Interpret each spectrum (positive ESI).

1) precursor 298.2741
252.266	100	C17H34N+ (CH2O2 lost)
298.271	100	C18H36NO2+ precursor
282.283	41
243.042	11
279.234	11
113.057	10
243.206	10
264.262	9
252.217	8
193.125	8
179.148	8
253.289	8
181.071	7
235.235	7
295.010	7
296.179	7
244.096	7
253.260	7
Call: Ion formula probably C18H36NO2+. RT 5.5 min.

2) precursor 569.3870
199.168	100	C12H23O2+
200.171	14
569.391	14	C28H57O11+ precursor
133.085	4	C6H13O3+
331.249	4	C18H35O5+
177.107	4
243.195	3
337.100	2
Call: [M+H]+ of C28H56O11; best candidate, uncertain: CCCCCCCCCC(=O)OCCOCCOCCOCCOCCOCCOCCOCCOCCO. RT 5.6 min.
Candidates for C28H56O11 [M+H]+, with the chance of each: CCCCCCCCCC(=O)OCCOCCOCCOCCOCCOCCOCCOCCOCCO, p=0.68; something else, p=0.32

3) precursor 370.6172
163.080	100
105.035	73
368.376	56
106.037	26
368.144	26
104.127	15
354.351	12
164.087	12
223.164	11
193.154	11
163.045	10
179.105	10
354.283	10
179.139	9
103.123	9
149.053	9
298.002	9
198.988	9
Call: Low-mass fragments fit 103.123 C5H15N2+. RT 6.2 min.

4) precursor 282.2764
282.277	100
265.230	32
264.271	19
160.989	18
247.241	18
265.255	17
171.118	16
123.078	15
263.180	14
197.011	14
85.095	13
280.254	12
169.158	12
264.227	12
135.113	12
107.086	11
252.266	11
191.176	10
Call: Mass differences fit CH2O to 252.266, H2O + NH3 to 247.241. RT 5.6 min.

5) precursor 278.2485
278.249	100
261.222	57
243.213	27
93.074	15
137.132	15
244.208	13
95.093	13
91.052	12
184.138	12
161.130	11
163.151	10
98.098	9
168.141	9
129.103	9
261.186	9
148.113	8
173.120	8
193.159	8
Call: Ion formula probably C18H32NO+. RT 5.4 min.

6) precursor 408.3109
408.307	100	C24H42NO4+ precursor
126.055	45	C6H8NO2+
127.056	4
171.142	3
115.116	3
391.266	2
95.086	2	C7H11+
148.071	2
99.108	2
146.071	2
163.111	2	C11H15O+
267.002	2
237.211	2
323.024	2
406.243	2
308.064	2
102.060	2
391.157	2
Call: Ion formula probably C24H42NO4+. RT 5.3 min.

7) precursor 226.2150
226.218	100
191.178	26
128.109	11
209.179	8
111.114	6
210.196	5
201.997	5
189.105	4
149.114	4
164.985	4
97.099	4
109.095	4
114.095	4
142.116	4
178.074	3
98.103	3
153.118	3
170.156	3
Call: Ion formula probably C14H28NO+. A better scan would help confirm this. RT 5.8 min.

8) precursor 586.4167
199.169	100	C12H23O2+
586.413	89	C28H60NO11+ precursor
200.165	25	C11H22NO2+
569.393	20	C28H57O11+ (NH3 lost)
337.109	11
583.301	9
569.349	9
294.246	8	C18H32NO2+
291.180	7	C14H27O6+
201.127	7	C14H17O+
327.181	6
584.288	6
89.061	6	C4H9O2+
150.045	6
261.119	5
357.238	5
195.049	5	C6H11O7+
176.061	5
Call: The ion is C28H60NO11+. A better scan would help confirm this. RT 5.7 min.

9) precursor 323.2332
98.985	100	H4O4P+
321.240	19
98.952	9
211.109	7	C8H20O4P+
116.993	4
80.978	4
147.120	4
140.007	4
283.163	3
201.022	3
109.105	3
265.255	3
321.340	3
99.991	3
95.050	3
149.083	3
203.143	3
287.179	3
Call: C16H36O4P+; most likely C16H35O4P as [M+H]+. No structure assigned. A better scan would help confirm this. RT 6.6 min.
Candidates for C16H35O4P [M+H]+, with the chance of each: Bis(2-ethylhexyl) phosphate, CCCCC(CC)COP(=O)(O)OCC(CC)CCCC, p=0.18; something else, p=0.82

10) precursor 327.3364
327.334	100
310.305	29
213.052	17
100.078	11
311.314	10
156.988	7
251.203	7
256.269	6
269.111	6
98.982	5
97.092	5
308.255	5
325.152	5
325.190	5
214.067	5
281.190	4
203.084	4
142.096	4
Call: Ion formula probably C20H43N2O+. A better scan would help confirm this. RT 5.9 min.

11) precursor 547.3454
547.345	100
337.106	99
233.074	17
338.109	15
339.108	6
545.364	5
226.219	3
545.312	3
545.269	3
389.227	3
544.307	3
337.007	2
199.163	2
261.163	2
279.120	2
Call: Ion formula probably C26H52NaO10+. Another ion of the same compound would help confirm this. Much of the strong signal is not assigned to this ion. RT 5.7 min.

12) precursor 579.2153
576.378	100
163.075	73	C10H11O2+
365.142	35
323.228	33
577.384	30
337.104	27	C20H17O5+
366.152	22
267.143	20	C11H23O7+
367.132	18	C25H19O3+
164.085	17
149.061	16	C9H9O2+
366.128	13
221.122	13
337.060	13
361.128	13	C19H21O7+
338.095	12
105.031	12
577.324	12
Call: Ion formula probably C32H35O10+. A better scan would help confirm this. RT 6.6 min.

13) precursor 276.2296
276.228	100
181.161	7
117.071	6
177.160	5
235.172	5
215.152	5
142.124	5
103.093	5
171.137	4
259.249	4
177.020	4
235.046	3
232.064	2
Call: Ion formula probably C16H31NNaO+. Another ion of the same compound would help confirm this. RT 6.6 min.

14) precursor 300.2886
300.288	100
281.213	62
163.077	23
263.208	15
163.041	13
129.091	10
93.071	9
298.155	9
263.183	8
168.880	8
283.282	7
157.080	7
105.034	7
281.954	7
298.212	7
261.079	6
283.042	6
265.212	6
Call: The ion is C18H38NO2+. A better scan would help confirm this. RT 5.3 min.

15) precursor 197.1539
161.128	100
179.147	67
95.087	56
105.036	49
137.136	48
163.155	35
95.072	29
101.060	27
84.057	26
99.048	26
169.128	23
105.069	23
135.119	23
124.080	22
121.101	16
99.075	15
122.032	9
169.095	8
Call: Low-mass fragments fit 135.119 C10H15+, 95.087 C7H11+. RT 5.2 min.

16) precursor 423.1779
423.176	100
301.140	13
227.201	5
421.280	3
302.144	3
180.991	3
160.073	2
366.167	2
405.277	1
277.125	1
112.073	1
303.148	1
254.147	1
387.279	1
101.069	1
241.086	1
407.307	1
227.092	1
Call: Tentative formulas, best first: C21H28KN4O3+, score 0.64. Top candidate: [M+K]+ of C21H28N4O3. Under C21H28KN4O3+: assigned ions: 301.140 C14H22KN4O+, 277.125 C19H17O2+, 254.147 C12H20N3O3+, 160.073 C5H10N3O3+. RT 6.5 min.

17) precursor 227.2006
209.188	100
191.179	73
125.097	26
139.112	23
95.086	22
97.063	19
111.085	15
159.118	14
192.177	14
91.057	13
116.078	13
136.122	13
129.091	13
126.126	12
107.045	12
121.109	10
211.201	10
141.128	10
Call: Mass differences fit 2 H2O to 191.179. Low-mass fragments fit 95.086 C7H11+. RT 6.6 min.

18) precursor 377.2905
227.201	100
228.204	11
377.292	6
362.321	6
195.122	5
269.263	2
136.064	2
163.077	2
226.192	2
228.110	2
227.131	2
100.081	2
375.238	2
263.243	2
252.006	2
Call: Tentative formulas, best first: C20H41O6+, score 0.17; C21H37N4O2+, score 0.09. RT 6.3 min.

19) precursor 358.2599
148.062	100	C5H10NO4+
130.051	74	C5H8NO3+
163.073	20
211.210	11
102.060	9
84.045	8	C4H6NO+
95.083	7
109.098	7
149.063	7
150.066	6
131.061	6
340.252	5	C19H34NO4+ (H2O lost)
124.107	4
356.317	4
105.036	4
104.055	4
325.192	4
85.039	4
Call: Tentatively 2-(tetradecanoylamino)pentanedioic acid, CCCCCCCCCCCCCC(=O)NC(CCC(=O)O)C(=O)O or a related isomer (C19H35NO5, [M+H]+). Class: Carboxylic acids and derivatives. RT 5.8 min.
Candidates for C19H35NO5 [M+H]+, with the chance of each: 2-(tetradecanoylamino)pentanedioic acid, CCCCCCCCCCCCCC(=O)NC(CCC(=O)O)C(=O)O, p=0.52; something else, p=0.48

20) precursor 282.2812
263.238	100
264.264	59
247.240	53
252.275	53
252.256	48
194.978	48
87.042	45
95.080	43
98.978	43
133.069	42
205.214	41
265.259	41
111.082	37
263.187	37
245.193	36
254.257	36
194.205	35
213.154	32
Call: Unassigned. RT 5.5 min.

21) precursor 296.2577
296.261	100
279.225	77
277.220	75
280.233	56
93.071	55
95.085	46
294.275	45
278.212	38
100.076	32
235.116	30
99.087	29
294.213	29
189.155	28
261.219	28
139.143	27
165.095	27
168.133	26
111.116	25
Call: Ion formula probably C18H34NO2+. Much of the strong signal is not assigned to this ion. RT 5.9 min.

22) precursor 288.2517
226.217	100	C14H28NO+ (C2H6O2 lost)
288.254	58	C16H34NO3+ precursor
106.089	28
227.218	16
251.205	3
270.116	2
110.030	2
Call: [M+H]+ of C16H33NO3; probably Lauryl diethanolamide, CCCCCCCCCCCC(=O)N(CCO)CCO or a near isomer. A better scan would help confirm this. RT 5.3 min.
Candidates for C16H33NO3 [M+H]+, with the chance of each: Lauryl diethanolamide, CCCCCCCCCCCC(=O)N(CCO)CCO, p=0.36; something else, p=0.64

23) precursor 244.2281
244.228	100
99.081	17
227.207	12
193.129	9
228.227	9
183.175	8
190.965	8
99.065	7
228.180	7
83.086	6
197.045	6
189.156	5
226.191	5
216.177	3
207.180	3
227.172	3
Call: Ion formula probably C14H30NO2+. RT 5.3 min.

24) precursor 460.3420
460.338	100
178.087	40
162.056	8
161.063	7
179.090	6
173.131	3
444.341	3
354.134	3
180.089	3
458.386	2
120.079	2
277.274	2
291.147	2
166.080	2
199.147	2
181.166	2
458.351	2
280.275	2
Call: Tentative formulas, best first: C25H50NO4S+, score 0.14. RT 5.5 min.

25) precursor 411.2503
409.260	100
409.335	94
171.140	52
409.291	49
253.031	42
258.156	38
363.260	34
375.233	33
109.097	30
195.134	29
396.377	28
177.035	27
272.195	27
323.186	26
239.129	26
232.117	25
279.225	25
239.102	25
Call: Mass differences fit 2 H2O to 375.233. Low-mass fragments fit 171.140 C10H19O2+. RT 5.1 min.

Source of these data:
Source given for the study: environmental samples
Instrument: maXis
Study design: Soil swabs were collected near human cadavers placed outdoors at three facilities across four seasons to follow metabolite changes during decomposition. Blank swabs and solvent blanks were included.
This injection: setting: temperate forest facility; material: soil swab near human cadaver; treatment: cadaver decomposition; method: reverse phase C18, positive ESI, maXis II
Dataset: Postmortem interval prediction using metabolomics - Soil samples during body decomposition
